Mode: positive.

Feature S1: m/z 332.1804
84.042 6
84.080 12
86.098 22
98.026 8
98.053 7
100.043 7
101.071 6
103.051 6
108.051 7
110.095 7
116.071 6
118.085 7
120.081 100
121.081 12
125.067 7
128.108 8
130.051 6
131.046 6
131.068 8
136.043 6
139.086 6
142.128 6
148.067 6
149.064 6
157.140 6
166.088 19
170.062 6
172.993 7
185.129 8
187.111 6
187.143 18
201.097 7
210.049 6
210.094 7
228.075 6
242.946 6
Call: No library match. No formula scored well. Small ions: 130.051 C5H8NO3+, 128.108 C7H14NO+, 120.081 C8H10N+, 116.071 C5H10NO2+, 101.071 C4H9N2O+, 84.080 C5H10N+. Commonly read as 120.081 (phenylalanine immonium), though other structures fit. tR 0.7 min.

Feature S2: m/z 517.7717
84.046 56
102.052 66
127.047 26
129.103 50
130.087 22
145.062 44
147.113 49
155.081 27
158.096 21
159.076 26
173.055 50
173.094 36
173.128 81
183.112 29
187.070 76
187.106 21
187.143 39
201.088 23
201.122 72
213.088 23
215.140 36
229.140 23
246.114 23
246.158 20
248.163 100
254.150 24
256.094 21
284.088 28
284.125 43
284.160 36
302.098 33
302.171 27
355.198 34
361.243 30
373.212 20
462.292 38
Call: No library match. No formula scored well. Small ions: 173.055 C6H9N2O4+, 158.096 C11H12N+, 130.087 C6H12NO2+, 129.103 C6H13N2O+. tR 1.8 min.

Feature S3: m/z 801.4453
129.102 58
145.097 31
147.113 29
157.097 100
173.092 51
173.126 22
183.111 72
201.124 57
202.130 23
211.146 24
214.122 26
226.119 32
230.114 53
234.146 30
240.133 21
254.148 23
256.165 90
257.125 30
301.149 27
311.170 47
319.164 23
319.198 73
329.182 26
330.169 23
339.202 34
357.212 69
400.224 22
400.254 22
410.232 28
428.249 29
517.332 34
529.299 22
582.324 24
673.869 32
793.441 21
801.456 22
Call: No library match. No formula scored well. Small ions: 173.092 C7H13N2O3+, 147.113 C6H15N2O2+, 145.097 C6H13N2O2+. tR 1.9 min.

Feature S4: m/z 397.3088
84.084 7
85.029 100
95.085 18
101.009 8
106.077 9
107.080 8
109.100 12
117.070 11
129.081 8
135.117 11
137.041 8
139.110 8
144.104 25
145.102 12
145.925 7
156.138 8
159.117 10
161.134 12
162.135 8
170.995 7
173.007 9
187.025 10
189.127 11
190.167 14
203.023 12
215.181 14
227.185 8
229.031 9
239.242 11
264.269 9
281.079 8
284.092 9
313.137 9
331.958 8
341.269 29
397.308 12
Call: Ion formula probably C27H41O2+. tR 4.0 min.
Assigned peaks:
  m/z 397.308 C27H41O2+ precursor
  m/z 215.181 C16H23+
  m/z 189.127 C13H17O+
  m/z 159.117 C12H15+
  m/z 145.102 C11H13+
  m/z 135.117 C10H15+
  m/z 117.070 C9H9+
  m/z 95.085 C7H11+
  m/z 85.029 C4H5O2+

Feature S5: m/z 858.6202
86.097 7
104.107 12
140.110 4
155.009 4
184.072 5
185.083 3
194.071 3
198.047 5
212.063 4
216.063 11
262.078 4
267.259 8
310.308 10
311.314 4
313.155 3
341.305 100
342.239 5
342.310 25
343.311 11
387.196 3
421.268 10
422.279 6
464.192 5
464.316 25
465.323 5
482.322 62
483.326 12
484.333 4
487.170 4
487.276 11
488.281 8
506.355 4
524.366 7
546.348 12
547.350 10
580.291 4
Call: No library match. No formula scored well. Small ions: 104.107 C5H14NO+, 86.097 C5H12N+. tR 4.3 min.

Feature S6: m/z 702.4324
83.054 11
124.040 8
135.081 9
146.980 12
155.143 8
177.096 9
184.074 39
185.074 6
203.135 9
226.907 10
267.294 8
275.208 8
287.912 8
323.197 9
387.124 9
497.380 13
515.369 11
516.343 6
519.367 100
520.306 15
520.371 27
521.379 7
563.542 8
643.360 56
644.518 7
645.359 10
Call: C34H66NNaO10P+; most likely C34H66NO10P as [M+Na]+. No structure assigned. tR 5.2 min.
Assigned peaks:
  m/z 643.360 C31H57NaO10P+ (loss of C3H9N)
  m/z 497.380 C27H54NaO6+
  m/z 155.143 C10H19O+
  m/z 146.980 C3HNO6+•
  m/z 135.081 C9H11O+
  m/z 124.040 C6H6NO2+

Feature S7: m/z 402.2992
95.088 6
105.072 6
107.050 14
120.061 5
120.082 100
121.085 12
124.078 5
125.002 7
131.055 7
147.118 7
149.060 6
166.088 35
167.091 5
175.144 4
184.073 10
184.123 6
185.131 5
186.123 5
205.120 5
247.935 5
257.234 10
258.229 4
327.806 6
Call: Probably FA 16:1 amide of phenylalanine, C25H39NO3, as [M+H]+. This scan alone may not settle the call. tR 5.3 min.
Assigned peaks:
  m/z 149.060 C9H9O2+
  m/z 120.082 C8H10N+
  m/z 107.050 C7H7O+

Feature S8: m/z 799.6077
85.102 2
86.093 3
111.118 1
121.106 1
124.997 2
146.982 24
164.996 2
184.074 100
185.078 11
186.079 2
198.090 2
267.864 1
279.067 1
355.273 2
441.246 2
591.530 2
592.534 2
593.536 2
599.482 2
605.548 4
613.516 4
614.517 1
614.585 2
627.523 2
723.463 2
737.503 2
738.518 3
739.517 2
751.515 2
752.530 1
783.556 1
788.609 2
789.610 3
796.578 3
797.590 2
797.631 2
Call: Ion formula probably C45H85NO8P+. tR 6.3 min.

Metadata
Source: Mus musculus
MS platform: impact
Sample metadata: genotype: ApoE knockout; material: feces
Project: ApoE-Knockout Mice Hypoxia Antibiotics
